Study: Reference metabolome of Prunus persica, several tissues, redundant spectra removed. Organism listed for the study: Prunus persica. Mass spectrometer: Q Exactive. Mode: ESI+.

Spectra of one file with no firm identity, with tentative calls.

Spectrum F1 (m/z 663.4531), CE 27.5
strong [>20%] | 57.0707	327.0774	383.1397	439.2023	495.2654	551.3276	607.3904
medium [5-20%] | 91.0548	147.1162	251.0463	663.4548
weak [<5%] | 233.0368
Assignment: Precursor loses C4H8 to 607.3904. Small ions: 91.0548 C7H7+. Formula: undetermined. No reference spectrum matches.

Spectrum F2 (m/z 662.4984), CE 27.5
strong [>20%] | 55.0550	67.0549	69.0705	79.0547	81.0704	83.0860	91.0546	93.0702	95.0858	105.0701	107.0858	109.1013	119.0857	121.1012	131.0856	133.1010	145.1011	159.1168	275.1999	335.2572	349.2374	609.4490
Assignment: Best ion formula, uncertain: C39H68NO7+.

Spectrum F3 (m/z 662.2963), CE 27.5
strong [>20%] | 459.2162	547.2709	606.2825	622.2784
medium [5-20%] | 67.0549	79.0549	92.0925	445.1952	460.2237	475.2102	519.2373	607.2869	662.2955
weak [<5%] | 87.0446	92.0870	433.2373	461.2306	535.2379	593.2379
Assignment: Precursor loses C8H13NO5 to 459.2162. Small ions: 79.0549 C6H7+, 67.0549 C5H7+. Formula: undetermined. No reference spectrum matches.

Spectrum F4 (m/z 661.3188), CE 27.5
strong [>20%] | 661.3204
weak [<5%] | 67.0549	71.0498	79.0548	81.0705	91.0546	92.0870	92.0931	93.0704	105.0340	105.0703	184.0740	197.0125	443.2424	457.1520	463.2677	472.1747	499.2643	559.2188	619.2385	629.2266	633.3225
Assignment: Small ions: 81.0705 C6H9+, 79.0548 C6H7+, 67.0549 C5H7+. Formula: undetermined. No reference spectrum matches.

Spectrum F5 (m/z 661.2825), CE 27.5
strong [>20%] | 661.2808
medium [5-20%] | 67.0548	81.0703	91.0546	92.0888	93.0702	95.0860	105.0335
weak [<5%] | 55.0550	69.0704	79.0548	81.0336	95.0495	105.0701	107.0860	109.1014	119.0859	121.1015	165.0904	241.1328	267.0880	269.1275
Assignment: Small ions: 93.0702 C7H9+, 91.0546 C7H7+, 81.0703 C6H9+. Often a marker: 91.0546 (benzyl or tropylium); isomers are possible. Formula: undetermined. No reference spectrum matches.

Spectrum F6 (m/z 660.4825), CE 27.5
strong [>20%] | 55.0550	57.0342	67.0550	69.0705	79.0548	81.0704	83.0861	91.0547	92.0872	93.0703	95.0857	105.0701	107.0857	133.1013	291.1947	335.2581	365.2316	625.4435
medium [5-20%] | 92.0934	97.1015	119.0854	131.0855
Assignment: Best ion formula, uncertain: C39H66NO7+.

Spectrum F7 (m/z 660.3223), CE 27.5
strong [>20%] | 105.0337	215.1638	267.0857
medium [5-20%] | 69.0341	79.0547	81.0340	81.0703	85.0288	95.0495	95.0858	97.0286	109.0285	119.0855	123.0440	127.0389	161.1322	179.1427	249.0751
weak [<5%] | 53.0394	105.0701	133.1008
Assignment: Best ion formula, uncertain: C31H50NO14+.

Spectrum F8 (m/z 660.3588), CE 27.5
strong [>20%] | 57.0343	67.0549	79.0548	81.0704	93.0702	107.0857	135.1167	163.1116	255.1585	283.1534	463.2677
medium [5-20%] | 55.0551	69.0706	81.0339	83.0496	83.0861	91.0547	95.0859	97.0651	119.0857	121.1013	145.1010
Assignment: C32H54NO13+; most likely C32H50O13 as [M+NH4]+. No structure assigned.

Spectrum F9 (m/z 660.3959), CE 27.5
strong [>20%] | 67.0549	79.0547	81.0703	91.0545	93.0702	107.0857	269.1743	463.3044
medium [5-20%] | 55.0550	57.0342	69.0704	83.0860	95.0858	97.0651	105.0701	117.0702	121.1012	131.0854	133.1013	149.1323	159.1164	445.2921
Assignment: C33H58NO12+; most likely C33H54O12 as [M+NH4]+. No structure assigned.

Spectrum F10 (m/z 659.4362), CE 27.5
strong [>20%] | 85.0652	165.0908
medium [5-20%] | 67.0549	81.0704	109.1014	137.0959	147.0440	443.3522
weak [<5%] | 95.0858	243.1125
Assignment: Small ions: 137.0959 C9H13O+, 109.1014 C8H13+, 85.0652 C5H9O+. Formula: undetermined. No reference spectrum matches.

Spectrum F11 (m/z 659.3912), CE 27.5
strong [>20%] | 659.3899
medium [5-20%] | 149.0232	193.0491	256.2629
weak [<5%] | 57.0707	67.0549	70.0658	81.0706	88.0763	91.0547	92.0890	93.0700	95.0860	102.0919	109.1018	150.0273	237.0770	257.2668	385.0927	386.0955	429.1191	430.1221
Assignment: Small ions: 95.0860 C7H11+, 88.0763 C4H10NO+, 70.0658 C4H8N+. Often a marker: 70.0658 (proline immonium); isomers are possible. Formula: undetermined. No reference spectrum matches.

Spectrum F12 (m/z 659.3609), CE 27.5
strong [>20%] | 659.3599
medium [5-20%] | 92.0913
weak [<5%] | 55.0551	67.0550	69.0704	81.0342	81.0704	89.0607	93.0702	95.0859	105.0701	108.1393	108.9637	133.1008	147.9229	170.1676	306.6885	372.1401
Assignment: Small ions: 105.0701 C8H9+, 95.0859 C7H11+, 93.0702 C7H9+. Formula: undetermined. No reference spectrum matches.

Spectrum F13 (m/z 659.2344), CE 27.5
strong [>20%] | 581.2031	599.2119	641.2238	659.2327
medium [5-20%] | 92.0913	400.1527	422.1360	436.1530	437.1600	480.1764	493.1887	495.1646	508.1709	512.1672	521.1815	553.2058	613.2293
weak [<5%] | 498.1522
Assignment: Precursor loses H2O to 641.2238, CH2O2 to 613.2293. Likely Cc1c(CCC(=O)O)c2cc3[nH]c(cc4nc(cc5nc(cc1[nH]2)C(=O)C5(C)CC(=O)O)C(=O)C4(C)CC(=O)O)c(C)c3CCC(=O)O (C34H34N4O10, [M+H]+).
Ranked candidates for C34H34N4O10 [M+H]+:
Cc1c(CCC(=O)O)c2cc3[nH]c(cc4nc(cc5nc(cc1[nH]2)C(=O)C5(C)CC(=O)O)C(=O)C4(C)CC(=O)O)c(C)c3CCC(=O)O: 73%
something else: 27%

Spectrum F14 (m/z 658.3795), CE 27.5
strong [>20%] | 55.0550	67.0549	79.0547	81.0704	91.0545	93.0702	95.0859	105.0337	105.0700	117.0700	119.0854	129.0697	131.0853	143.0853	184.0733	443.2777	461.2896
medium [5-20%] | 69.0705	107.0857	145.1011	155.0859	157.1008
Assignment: Best ion formula, uncertain: C33H56NO12+.

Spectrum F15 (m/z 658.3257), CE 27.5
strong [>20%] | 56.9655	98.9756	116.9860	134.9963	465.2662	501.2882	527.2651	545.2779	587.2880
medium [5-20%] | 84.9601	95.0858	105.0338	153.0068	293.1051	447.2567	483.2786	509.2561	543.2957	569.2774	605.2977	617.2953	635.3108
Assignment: Small ions: 95.0858 C7H11+. Formula: undetermined. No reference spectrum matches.

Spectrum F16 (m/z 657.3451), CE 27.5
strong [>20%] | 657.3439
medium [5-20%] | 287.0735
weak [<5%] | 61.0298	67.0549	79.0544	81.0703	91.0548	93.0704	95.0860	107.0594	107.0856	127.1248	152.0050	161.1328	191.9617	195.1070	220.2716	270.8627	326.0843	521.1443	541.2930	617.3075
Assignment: Small ions: 93.0704 C7H9+, 81.0703 C6H9+, 67.0549 C5H7+. Formula: undetermined. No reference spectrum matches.

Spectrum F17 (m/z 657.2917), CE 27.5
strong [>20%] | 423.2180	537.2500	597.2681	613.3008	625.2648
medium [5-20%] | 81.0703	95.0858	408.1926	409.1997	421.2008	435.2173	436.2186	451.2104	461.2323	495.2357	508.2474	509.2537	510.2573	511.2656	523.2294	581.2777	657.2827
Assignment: C36H41N4O8+; most likely C36H40N4O8 as [M+H]+. No structure assigned. Class: Tetrapyrroles and derivatives.

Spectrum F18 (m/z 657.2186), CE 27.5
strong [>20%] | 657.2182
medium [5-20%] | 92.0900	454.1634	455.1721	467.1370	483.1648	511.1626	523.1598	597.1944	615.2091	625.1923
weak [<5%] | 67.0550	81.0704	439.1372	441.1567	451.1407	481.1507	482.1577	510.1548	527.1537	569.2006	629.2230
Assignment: Precursor loses CO to 629.2230, CH4O to 625.1923, C2H2O to 615.2091, C6H10O4 to 511.1626. Small ions: 81.0704 C6H9+. Formula: undetermined. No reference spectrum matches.

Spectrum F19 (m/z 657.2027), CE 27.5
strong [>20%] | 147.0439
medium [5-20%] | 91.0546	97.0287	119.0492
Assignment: Tentatively CC(=O)OCC1OC(CO)(OC2OC(COC(C)=O)C(OC(C)=O)C(OC(C)=O)C2O)C(OC(=O)C=Cc2ccc(O)cc2)C1O or a related isomer (C29H36O17, [M+H]+).

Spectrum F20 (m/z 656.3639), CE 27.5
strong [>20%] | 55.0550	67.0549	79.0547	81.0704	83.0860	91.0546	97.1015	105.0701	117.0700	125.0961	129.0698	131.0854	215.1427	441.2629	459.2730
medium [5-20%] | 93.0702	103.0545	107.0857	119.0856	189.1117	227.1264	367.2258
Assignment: C33H54NO12+; most likely C33H50O12 as [M+NH4]+. No structure assigned.

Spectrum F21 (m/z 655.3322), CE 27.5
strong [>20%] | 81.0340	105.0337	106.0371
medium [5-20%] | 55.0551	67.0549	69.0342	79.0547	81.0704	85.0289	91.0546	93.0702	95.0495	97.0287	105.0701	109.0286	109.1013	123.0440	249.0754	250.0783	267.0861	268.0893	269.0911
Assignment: Best ion formula, uncertain: C33H51O13+.

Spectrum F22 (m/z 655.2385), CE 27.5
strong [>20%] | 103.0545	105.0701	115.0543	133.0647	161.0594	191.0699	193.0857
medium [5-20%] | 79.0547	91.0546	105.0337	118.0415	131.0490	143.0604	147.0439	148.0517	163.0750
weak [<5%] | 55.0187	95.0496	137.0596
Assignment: Best ion formula, uncertain: C34H39O13+.
